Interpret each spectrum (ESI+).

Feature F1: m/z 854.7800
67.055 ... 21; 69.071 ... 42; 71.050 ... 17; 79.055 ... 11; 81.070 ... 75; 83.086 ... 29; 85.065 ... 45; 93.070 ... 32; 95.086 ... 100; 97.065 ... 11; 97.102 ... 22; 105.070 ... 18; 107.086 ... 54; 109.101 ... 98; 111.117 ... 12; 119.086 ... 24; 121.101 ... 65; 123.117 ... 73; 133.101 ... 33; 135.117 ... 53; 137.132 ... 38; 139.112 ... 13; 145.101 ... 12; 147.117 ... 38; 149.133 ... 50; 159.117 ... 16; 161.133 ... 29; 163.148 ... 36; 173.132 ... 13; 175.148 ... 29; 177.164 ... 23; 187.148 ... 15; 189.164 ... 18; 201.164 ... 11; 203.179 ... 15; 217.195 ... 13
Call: Fragments with one fitting formula: 173.132 C13H17+, 163.148 C12H19+, 161.133 C12H17+, 159.117 C12H15+, 149.133 C11H17+, 145.101 C11H13+, 139.112 C9H15O+, 137.132 C10H17+, 119.086 C9H11+, 111.117 C8H15+, 109.101 C8H13+, 107.086 C8H11+, 105.070 C8H9+, 97.102 C7H13+, 97.065 C6H9O+, 95.086 C7H11+, 93.070 C7H9+, 85.065 C5H9O+, 83.086 C6H11+, 81.070 C6H9+, 79.055 C6H7+, 71.050 C4H7O+, 69.071 C5H9+, 67.055 C5H7+. Elutes at 469 s.

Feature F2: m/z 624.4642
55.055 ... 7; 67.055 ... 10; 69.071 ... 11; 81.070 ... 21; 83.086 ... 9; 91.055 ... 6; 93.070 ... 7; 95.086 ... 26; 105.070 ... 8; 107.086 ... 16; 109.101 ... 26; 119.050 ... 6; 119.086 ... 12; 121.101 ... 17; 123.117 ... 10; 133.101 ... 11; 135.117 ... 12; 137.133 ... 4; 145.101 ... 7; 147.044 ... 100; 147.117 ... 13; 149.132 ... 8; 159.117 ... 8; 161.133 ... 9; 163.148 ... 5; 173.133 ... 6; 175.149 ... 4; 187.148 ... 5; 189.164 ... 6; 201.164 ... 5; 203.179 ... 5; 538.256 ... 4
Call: Fragments with one fitting formula: 173.133 C13H17+, 163.148 C12H19+, 161.133 C12H17+, 159.117 C12H15+, 149.132 C11H17+, 145.101 C11H13+, 119.086 C9H11+, 109.101 C8H13+, 107.086 C8H11+, 105.070 C8H9+, 95.086 C7H11+, 93.070 C7H9+, 91.055 C7H7+, 83.086 C6H11+, 81.070 C6H9+, 67.055 C5H7+. Elutes at 440 s.

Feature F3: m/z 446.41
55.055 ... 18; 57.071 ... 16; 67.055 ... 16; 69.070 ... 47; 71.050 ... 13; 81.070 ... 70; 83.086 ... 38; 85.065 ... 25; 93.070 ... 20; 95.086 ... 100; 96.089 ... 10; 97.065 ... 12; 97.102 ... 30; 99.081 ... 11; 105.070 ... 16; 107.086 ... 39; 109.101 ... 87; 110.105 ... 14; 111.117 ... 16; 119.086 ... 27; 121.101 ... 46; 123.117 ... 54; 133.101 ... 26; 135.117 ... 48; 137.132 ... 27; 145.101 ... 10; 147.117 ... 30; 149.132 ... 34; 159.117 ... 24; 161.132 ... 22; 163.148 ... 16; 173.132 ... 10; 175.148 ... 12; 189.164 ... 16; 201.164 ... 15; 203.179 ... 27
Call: Fragments with one fitting formula: 173.132 C13H17+, 163.148 C12H19+, 161.132 C12H17+, 159.117 C12H15+, 149.132 C11H17+, 145.101 C11H13+, 137.132 C10H17+, 119.086 C9H11+, 111.117 C8H15+, 109.101 C8H13+, 107.086 C8H11+, 105.070 C8H9+, 99.081 C6H11O+, 97.102 C7H13+, 97.065 C6H9O+, 95.086 C7H11+, 93.070 C7H9+, 85.065 C5H9O+, 83.086 C6H11+, 81.070 C6H9+, 71.050 C4H7O+, 69.070 C5H9+, 67.055 C5H7+, 55.055 C4H7+. Elutes at 464 s.

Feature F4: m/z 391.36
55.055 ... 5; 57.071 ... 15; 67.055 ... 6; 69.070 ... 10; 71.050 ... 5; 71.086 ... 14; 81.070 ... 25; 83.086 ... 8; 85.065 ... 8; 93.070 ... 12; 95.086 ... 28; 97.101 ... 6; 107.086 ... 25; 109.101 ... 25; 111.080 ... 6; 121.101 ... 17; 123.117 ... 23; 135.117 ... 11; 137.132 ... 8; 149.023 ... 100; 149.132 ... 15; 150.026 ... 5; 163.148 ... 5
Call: Fragments with one fitting formula: 163.148 C12H19+, 149.132 C11H17+, 137.132 C10H17+, 111.080 C7H11O+, 109.101 C8H13+, 107.086 C8H11+, 97.101 C7H13+, 95.086 C7H11+, 93.070 C7H9+, 85.065 C5H9O+, 83.086 C6H11+, 81.070 C6H9+, 71.086 C5H11+, 71.050 C4H7O+, 69.070 C5H9+, 67.055 C5H7+, 57.071 C4H9+. Elutes at 390 s.

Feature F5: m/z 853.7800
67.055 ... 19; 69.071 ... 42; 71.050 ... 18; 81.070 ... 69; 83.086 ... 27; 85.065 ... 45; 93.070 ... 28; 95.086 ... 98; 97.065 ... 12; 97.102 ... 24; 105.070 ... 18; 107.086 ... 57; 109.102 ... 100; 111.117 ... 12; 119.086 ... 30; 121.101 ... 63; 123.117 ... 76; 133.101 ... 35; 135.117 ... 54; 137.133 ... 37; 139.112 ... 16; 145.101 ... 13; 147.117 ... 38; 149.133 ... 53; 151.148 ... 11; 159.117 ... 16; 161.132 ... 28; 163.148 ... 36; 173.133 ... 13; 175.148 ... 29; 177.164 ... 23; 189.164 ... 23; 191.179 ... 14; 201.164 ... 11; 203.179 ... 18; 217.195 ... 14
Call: Fragments with one fitting formula: 173.133 C13H17+, 163.148 C12H19+, 161.132 C12H17+, 159.117 C12H15+, 151.148 C11H19+, 149.133 C11H17+, 145.101 C11H13+, 139.112 C9H15O+, 137.133 C10H17+, 119.086 C9H11+, 111.117 C8H15+, 109.102 C8H13+, 107.086 C8H11+, 105.070 C8H9+, 97.102 C7H13+, 97.065 C6H9O+, 95.086 C7H11+, 93.070 C7H9+, 85.065 C5H9O+, 83.086 C6H11+, 81.070 C6H9+, 71.050 C4H7O+, 69.071 C5H9+, 67.055 C5H7+. Elutes at 469 s.

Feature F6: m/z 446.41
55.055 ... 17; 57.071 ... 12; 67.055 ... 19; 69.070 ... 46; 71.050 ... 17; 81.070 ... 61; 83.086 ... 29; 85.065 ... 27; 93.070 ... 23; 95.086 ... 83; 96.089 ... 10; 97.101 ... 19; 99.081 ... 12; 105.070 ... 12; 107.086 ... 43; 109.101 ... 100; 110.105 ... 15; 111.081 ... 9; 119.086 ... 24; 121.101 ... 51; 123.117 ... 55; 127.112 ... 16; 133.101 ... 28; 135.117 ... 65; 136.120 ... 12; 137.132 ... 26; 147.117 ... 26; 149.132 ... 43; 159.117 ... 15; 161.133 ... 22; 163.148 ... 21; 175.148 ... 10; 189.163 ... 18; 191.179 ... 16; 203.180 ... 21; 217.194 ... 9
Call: Fragments with one fitting formula: 163.148 C12H19+, 161.133 C12H17+, 159.117 C12H15+, 149.132 C11H17+, 137.132 C10H17+, 127.112 C8H15O+, 119.086 C9H11+, 111.081 C7H11O+, 109.101 C8H13+, 107.086 C8H11+, 105.070 C8H9+, 99.081 C6H11O+, 97.101 C7H13+, 95.086 C7H11+, 93.070 C7H9+, 85.065 C5H9O+, 83.086 C6H11+, 81.070 C6H9+, 71.050 C4H7O+, 69.070 C5H9+, 67.055 C5H7+. Elutes at 402 s.

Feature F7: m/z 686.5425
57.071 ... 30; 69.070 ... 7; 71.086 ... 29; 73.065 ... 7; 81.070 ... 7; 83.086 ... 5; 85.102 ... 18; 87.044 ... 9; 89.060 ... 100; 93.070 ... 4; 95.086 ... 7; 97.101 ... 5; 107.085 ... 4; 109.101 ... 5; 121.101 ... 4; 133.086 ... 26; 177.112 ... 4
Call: Fragments with one fitting formula: 95.086 C7H11+, 89.060 C4H9O2+, 87.044 C4H7O2+, 85.102 C6H13+, 81.070 C6H9+, 73.065 C4H9O+, 71.086 C5H11+, 69.070 C5H9+, 57.071 C4H9+. Possible markers: 89.060 (polyethylene glycol unit). Elutes at 473 s.

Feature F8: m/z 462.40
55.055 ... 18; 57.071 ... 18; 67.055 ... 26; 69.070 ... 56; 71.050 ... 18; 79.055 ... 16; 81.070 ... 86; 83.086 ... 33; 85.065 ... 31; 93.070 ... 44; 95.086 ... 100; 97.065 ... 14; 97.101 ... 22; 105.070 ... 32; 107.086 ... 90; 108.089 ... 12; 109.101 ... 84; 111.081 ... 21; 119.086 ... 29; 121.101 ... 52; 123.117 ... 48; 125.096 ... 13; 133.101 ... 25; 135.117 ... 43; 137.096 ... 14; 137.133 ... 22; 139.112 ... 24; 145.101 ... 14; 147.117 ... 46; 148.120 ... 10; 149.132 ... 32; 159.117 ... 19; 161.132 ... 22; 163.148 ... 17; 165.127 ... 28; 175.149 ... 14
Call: Fragments with one fitting formula: 165.127 C11H17O+, 163.148 C12H19+, 161.132 C12H17+, 159.117 C12H15+, 149.132 C11H17+, 145.101 C11H13+, 139.112 C9H15O+, 137.133 C10H17+, 137.096 C9H13O+, 125.096 C8H13O+, 119.086 C9H11+, 111.081 C7H11O+, 109.101 C8H13+, 107.086 C8H11+, 105.070 C8H9+, 97.101 C7H13+, 97.065 C6H9O+, 95.086 C7H11+, 93.070 C7H9+, 85.065 C5H9O+, 83.086 C6H11+, 81.070 C6H9+, 79.055 C6H7+, 71.050 C4H7O+, 69.070 C5H9+, 67.055 C5H7+. Elutes at 459 s.

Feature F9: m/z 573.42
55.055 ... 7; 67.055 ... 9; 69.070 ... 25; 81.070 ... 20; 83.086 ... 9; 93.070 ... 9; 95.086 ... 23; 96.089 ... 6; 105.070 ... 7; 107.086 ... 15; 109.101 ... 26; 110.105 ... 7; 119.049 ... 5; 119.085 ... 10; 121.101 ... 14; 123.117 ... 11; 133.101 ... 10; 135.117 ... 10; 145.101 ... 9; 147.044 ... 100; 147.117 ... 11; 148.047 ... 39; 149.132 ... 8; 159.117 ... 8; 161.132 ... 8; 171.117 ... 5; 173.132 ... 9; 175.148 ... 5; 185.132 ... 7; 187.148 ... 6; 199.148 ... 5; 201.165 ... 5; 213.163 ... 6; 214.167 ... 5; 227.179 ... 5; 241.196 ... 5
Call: Fragments with one fitting formula: 173.132 C13H17+, 161.132 C12H17+, 159.117 C12H15+, 149.132 C11H17+, 145.101 C11H13+, 119.085 C9H11+, 109.101 C8H13+, 107.086 C8H11+, 105.070 C8H9+, 95.086 C7H11+, 93.070 C7H9+, 83.086 C6H11+, 81.070 C6H9+, 69.070 C5H9+, 67.055 C5H7+, 55.055 C4H7+. Elutes at 436 s.

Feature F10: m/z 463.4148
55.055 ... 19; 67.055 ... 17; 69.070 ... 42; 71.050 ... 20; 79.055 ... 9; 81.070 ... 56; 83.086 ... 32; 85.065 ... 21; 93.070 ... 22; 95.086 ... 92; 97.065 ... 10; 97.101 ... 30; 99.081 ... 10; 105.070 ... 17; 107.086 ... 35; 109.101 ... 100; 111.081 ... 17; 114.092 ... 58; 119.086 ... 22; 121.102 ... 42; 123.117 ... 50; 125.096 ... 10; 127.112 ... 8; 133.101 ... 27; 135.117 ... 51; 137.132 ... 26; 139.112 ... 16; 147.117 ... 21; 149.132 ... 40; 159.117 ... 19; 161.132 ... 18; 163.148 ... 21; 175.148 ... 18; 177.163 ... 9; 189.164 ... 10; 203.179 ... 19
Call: Fragments with one fitting formula: 163.148 C12H19+, 161.132 C12H17+, 159.117 C12H15+, 149.132 C11H17+, 139.112 C9H15O+, 137.132 C10H17+, 127.112 C8H15O+, 125.096 C8H13O+, 119.086 C9H11+, 114.092 C6H12NO+, 111.081 C7H11O+, 109.101 C8H13+, 107.086 C8H11+, 105.070 C8H9+, 99.081 C6H11O+, 97.101 C7H13+, 97.065 C6H9O+, 95.086 C7H11+, 93.070 C7H9+, 85.065 C5H9O+, 83.086 C6H11+, 81.070 C6H9+, 79.055 C6H7+, 71.050 C4H7O+, 69.070 C5H9+, 67.055 C5H7+, 55.055 C4H7+. Elutes at 403 s.

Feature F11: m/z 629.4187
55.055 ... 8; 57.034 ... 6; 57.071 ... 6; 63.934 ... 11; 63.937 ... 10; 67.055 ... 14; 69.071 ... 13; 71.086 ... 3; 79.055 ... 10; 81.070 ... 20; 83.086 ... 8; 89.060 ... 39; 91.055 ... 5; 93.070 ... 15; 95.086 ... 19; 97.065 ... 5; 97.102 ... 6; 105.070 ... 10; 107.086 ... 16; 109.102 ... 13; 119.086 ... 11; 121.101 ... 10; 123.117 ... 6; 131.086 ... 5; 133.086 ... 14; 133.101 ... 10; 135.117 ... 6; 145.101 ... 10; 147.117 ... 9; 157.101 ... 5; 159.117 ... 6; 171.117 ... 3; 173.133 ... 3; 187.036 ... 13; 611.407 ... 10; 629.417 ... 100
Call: Fragments with one fitting formula: 173.133 C13H17+, 171.117 C13H15+, 159.117 C12H15+, 157.101 C12H13+, 145.101 C11H13+, 131.086 C10H11+, 119.086 C9H11+, 109.102 C8H13+, 107.086 C8H11+, 105.070 C8H9+, 97.102 C7H13+, 97.065 C6H9O+, 95.086 C7H11+, 93.070 C7H9+, 91.055 C7H7+, 89.060 C4H9O2+, 83.086 C6H11+, 81.070 C6H9+, 79.055 C6H7+, 71.086 C5H11+, 69.071 C5H9+, 67.055 C5H7+, 57.034 C3H5O+. Possible markers: 89.060 (polyethylene glycol unit). Elutes at 441 s.

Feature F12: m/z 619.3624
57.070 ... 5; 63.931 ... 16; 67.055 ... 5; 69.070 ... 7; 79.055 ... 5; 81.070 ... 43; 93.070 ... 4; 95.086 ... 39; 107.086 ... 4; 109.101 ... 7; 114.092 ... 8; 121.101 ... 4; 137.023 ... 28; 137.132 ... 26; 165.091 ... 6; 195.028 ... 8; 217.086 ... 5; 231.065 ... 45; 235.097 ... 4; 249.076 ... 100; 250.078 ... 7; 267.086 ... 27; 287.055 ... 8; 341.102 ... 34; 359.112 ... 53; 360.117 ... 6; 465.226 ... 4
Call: Fragments with one fitting formula: 137.132 C10H17+, 114.092 C6H12NO+, 109.101 C8H13+, 95.086 C7H11+, 81.070 C6H9+, 69.070 C5H9+. Elutes at 405 s.

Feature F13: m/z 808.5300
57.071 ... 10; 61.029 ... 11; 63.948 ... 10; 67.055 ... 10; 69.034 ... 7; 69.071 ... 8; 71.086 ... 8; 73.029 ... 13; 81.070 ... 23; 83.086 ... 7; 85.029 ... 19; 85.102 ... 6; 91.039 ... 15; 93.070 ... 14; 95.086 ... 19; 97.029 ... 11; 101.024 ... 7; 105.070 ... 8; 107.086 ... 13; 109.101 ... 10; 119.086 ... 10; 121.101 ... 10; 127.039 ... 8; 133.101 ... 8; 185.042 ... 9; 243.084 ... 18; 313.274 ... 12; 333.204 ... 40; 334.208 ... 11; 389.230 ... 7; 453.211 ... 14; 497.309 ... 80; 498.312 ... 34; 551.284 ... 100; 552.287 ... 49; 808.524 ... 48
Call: Fragments with one fitting formula: 127.039 C6H7O3+, 119.086 C9H11+, 109.101 C8H13+, 107.086 C8H11+, 105.070 C8H9+, 101.024 C4H5O3+, 97.029 C5H5O2+, 95.086 C7H11+, 93.070 C7H9+, 91.039 C3H7O3+, 85.102 C6H13+, 85.029 C4H5O2+, 83.086 C6H11+, 81.070 C6H9+, 73.029 C3H5O2+, 71.086 C5H11+, 69.034 C4H5O+, 67.055 C5H7+. Elutes at 494 s.

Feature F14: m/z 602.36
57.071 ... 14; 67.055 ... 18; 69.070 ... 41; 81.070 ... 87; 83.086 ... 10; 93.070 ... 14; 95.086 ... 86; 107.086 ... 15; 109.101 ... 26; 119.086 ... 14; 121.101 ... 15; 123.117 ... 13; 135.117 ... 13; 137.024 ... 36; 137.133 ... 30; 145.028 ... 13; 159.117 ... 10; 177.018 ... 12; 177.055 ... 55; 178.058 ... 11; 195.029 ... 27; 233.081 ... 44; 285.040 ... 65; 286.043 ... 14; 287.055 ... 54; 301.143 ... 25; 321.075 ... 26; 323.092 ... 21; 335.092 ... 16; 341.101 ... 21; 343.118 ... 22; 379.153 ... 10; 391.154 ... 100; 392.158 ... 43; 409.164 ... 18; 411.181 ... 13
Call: Fragments with one fitting formula: 159.117 C12H15+, 137.133 C10H17+, 119.086 C9H11+, 109.101 C8H13+, 107.086 C8H11+, 95.086 C7H11+, 93.070 C7H9+, 83.086 C6H11+, 81.070 C6H9+, 69.070 C5H9+, 67.055 C5H7+, 57.071 C4H9+. Elutes at 449 s.

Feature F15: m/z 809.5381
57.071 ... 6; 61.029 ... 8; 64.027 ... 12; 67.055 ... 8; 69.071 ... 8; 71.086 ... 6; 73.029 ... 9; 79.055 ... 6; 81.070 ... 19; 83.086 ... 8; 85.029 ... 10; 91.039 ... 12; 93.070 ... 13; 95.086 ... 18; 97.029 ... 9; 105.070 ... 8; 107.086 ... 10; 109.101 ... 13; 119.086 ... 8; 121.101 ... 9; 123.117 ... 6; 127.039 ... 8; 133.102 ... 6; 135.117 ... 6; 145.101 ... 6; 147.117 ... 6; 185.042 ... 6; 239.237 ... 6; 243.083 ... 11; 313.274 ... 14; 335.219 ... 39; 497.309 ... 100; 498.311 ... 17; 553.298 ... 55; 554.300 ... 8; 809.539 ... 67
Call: Fragments with one fitting formula: 145.101 C11H13+, 127.039 C6H7O3+, 119.086 C9H11+, 109.101 C8H13+, 107.086 C8H11+, 105.070 C8H9+, 97.029 C5H5O2+, 95.086 C7H11+, 93.070 C7H9+, 91.039 C3H7O3+, 85.029 C4H5O2+, 83.086 C6H11+, 81.070 C6H9+, 79.055 C6H7+, 73.029 C3H5O2+, 71.086 C5H11+, 69.071 C5H9+, 67.055 C5H7+, 57.071 C4H9+. Elutes at 503 s.

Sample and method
Organism or sample type: Euphorbiaceae
Acquired on: Q-Exactive Plus
Study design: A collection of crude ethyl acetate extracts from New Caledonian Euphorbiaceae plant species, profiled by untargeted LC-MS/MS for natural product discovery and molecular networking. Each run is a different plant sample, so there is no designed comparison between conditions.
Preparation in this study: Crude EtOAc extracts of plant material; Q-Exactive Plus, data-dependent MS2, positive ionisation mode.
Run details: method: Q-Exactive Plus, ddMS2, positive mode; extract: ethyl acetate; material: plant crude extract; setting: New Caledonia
Study: New Caledonian Euphorbiaceae part1
Repository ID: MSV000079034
